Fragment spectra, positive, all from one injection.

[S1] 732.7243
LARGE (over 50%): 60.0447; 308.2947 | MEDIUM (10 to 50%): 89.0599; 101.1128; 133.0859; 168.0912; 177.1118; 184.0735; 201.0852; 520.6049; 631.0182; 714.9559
Fragments with one fitting formula: 133.0859 C6H13O3+, 89.0599 C4H9O2+, 60.0447 C2H6NO+. Formula: undetermined. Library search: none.

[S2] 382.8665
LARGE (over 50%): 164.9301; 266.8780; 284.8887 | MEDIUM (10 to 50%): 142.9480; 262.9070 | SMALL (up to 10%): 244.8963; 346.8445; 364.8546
Reads as inorganic or metal-containing ion.

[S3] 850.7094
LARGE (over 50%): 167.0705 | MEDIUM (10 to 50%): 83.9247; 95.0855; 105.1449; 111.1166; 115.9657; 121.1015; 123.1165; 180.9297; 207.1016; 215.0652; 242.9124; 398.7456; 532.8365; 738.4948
Fragments with one fitting formula: 123.1165 C9H15+, 121.1015 C9H13+, 111.1166 C8H15+, 95.0855 C7H11+. Formula: undetermined. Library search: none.

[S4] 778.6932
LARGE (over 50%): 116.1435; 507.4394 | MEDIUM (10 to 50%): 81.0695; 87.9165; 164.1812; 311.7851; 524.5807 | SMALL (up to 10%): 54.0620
Ion formula probably C48H92NO6+.
Assigned peaks: 81.0695 C6H9+; 507.4394 C32H59O4+

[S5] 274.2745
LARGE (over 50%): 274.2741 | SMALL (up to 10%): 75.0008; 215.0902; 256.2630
Ion formula C16H36NO2+; adduct and structure open.

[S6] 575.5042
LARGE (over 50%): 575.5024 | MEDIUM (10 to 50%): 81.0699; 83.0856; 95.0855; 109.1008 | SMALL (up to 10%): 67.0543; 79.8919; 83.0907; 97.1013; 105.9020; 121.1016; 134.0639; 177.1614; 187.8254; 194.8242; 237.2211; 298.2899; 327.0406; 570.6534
Ion formula probably C37H67O4+.
Assigned peaks: 67.0543 C5H7+; 81.0699 C6H9+; 83.0856 C6H11+; 95.0855 C7H11+; 97.1013 C7H13+; 109.1008 C8H13+; 121.1016 C9H13+; 237.2211 C16H29O+; 575.5024 C37H67O4+ precursor

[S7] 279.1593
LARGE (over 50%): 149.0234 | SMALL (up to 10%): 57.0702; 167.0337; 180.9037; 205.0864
Tentatively Dibutyl phthalate, CCCCOC(=O)c1ccccc1C(=O)OCCCC or a related isomer (C16H22O4, [M+H]+).
Ranked candidates for C16H22O4 [M+H]+: 37% Dibutyl phthalate, CCCCOC(=O)c1ccccc1C(=O)OCCCC; 13% Octyl hydrogen phthalate, CCCCCCCCOC(=O)c1ccccc1C(=O)O; 8% Diisobutyl phthalate, CC(C)COC(=O)c1ccccc1C(=O)OCC(C)C; 5% Butyl isobutyl phthalate, CCCCOC(=O)c1ccccc1C(=O)OCC(C)C; 37% not listed
Assigned peaks: 149.0234 C8H5O3+

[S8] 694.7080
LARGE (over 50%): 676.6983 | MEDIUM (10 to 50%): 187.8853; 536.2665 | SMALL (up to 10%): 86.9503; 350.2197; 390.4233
Likely the lipid Cer 45:0;O2 (C45H91NO3, [M+H]+).
Assigned peaks: 676.6983 C45H90NO2+ (H2O lost)

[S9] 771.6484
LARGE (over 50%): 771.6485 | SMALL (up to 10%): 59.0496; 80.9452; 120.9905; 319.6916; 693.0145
Ion formula probably C47H88NaO6+. This ion alone may not settle the call.

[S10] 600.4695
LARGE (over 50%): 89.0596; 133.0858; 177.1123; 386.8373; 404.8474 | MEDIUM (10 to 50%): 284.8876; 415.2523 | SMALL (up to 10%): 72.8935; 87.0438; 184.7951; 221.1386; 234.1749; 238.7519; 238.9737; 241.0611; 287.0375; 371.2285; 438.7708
[M+NH4]+ of C30H62O10; probably Polidocanol, CCCCCCCCCCCCOCCOCCOCCOCCOCCOCCOCCOCCOCCO or a near isomer. Likely class: Organooxygen compounds.
Ranked candidates for C30H62O10 [M+NH4]+: 87% Polidocanol, CCCCCCCCCCCCOCCOCCOCCOCCOCCOCCOCCOCCOCCO; 13% not listed
Assigned peaks: 87.0438 C4H7O2+; 89.0596 C4H9O2+; 133.0858 C6H13O3+; 177.1123 C8H17O4+; 221.1386 C10H21O5+; 371.2285 C16H35O9+; 415.2523 C18H39O10+

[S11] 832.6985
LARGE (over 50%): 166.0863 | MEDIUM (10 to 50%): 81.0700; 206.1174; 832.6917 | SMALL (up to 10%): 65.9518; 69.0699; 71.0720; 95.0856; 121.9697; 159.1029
Fragments with one fitting formula: 95.0856 C7H11+, 81.0700 C6H9+. Formula: undetermined. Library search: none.

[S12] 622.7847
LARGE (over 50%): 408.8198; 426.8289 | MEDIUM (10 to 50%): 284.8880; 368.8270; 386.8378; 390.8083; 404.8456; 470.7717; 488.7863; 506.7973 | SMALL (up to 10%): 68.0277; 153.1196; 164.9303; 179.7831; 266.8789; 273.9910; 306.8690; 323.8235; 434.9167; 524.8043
Reads as inorganic or metal-containing ion.

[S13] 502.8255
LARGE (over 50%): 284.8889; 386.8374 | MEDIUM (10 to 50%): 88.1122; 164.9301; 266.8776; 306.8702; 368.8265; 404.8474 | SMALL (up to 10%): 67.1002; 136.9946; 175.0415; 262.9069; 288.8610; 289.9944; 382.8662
Reads as inorganic or metal-containing ion.

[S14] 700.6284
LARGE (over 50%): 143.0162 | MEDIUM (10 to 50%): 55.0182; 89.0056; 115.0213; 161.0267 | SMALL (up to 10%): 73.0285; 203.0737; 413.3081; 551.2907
Ion formula probably C42H86NO4S+.
Ranked candidates for C42H82O4S [M+NH4]+: 20% CC(C)CCCCCCCCCCCCCCCOC(=O)CCSCCC(=O)OCCCCCCCCCCCCCCCC(C)C; 11% octadecyl 3-(3-octadecoxy-3-oxopropyl)sulfanylpropanoate, CCCCCCCCCCCCCCCCCCOC(=O)CCSCCC(=O)OCCCCCCCCCCCCCCCCCC; 7% CCCCCCCCC(CCCCCCCC)COC(=O)CCSCCC(=O)OCC(CCCCCCCC)CCCCCCCC; 62% not listed
Assigned peaks: 55.0182 C3H3O+; 89.0056 C3H5OS+; 115.0213 C5H7OS+; 143.0162 C6H7O2S+; 161.0267 C6H9O3S+

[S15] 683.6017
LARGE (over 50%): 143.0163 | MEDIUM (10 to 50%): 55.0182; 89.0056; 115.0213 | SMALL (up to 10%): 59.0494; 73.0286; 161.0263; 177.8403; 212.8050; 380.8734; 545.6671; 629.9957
Fragments with one fitting formula: 55.0182 C3H3O+. Tentative formulas, best first: C42H83O4S+ (84% of fragment height). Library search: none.

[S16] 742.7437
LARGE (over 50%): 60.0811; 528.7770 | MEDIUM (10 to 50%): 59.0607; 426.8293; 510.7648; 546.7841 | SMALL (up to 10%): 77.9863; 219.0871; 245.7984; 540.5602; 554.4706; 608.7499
Fragments with one fitting formula: 60.0811 C3H10N+, 59.0607 C2H7N2+. Formula: undetermined. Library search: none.

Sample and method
Species: Homo sapiens
Acquired on: Thermo Q Exactive Orbitrap
Sample metadata: material: LNCaP AI cells; extract: butanol-methanol (1:1); strain: LNCaP AI; method: positive polarity, reversed-phase C18; chromatography: Reversed phase; Acquity CSH C18 (100 x 2.1mm, 1.7um)
Project: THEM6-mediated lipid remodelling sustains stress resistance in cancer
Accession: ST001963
